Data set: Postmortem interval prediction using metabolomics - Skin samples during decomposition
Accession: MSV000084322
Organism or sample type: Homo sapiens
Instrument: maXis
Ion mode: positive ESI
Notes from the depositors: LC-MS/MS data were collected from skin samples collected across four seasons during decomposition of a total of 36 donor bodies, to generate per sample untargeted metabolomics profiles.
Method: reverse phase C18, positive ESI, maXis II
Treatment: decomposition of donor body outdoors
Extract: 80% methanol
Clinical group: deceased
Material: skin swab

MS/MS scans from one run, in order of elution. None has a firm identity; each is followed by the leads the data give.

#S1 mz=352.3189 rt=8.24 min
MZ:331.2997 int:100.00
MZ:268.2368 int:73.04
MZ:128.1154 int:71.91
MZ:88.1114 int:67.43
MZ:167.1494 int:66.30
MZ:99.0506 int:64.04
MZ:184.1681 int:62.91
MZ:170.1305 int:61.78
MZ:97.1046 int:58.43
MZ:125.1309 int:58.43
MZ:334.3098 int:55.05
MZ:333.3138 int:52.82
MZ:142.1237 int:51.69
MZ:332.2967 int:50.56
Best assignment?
Neutral losses: H2O to 334.3098. By mass alone: 125.1309 C9H17+, 88.1114 C5H14N+.

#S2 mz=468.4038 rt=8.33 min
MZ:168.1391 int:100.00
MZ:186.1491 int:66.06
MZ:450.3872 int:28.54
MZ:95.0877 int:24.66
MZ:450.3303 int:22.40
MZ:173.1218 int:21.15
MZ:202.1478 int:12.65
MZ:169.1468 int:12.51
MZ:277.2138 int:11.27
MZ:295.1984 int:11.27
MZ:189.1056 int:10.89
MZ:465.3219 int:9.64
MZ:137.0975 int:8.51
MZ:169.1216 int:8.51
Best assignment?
Ion formula probably C28H54NO4+. Confidence 0.59.
Annotated peaks: 137.0975: C9H13O+; 168.1391: C10H18NO+; 169.1216: C10H17O2+; 186.1491: C10H20NO2+

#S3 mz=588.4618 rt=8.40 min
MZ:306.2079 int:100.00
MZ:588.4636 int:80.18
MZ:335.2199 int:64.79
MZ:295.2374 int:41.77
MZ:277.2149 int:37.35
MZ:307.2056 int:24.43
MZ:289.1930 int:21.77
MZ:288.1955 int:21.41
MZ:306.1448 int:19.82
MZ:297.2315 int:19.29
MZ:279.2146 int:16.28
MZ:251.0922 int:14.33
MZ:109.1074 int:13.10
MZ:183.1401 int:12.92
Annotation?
No annotation.

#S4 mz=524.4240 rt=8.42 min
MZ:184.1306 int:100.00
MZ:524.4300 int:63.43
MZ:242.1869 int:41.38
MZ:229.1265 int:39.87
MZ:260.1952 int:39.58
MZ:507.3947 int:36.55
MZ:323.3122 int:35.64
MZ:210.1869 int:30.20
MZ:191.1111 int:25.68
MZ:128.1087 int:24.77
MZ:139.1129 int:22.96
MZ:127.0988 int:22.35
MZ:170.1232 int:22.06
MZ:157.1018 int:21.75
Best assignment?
By mass alone: 157.1018 C12H13+, 128.1087 C7H14NO+.

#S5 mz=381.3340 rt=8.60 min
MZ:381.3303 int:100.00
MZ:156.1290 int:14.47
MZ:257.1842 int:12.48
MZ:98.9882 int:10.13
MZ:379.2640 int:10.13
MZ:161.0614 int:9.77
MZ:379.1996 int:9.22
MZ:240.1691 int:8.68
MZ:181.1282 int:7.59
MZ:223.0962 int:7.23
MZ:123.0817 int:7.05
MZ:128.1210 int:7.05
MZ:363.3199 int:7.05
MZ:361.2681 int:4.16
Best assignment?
Ion formula C22H46NaO3+; adduct and structure open. This ion alone may not settle the call.

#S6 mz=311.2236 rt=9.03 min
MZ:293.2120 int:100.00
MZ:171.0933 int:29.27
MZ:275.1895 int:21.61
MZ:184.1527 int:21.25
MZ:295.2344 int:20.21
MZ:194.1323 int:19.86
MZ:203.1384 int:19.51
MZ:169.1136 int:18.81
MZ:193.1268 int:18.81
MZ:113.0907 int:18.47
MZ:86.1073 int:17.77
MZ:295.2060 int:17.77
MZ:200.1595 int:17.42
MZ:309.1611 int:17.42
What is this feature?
Neutral losses: H2O to 293.2120. Formula candidates: C18H31O4+ (score 0.32, explains 29%).

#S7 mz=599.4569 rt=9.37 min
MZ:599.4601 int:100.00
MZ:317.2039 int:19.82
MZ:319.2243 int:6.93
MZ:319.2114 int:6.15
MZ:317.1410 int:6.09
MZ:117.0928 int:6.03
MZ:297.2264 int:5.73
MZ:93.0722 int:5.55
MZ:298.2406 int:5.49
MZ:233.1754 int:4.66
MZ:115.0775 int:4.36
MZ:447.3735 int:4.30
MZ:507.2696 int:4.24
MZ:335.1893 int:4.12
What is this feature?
Ion formula probably C36H64NaO5+. This ion alone may not settle the call.
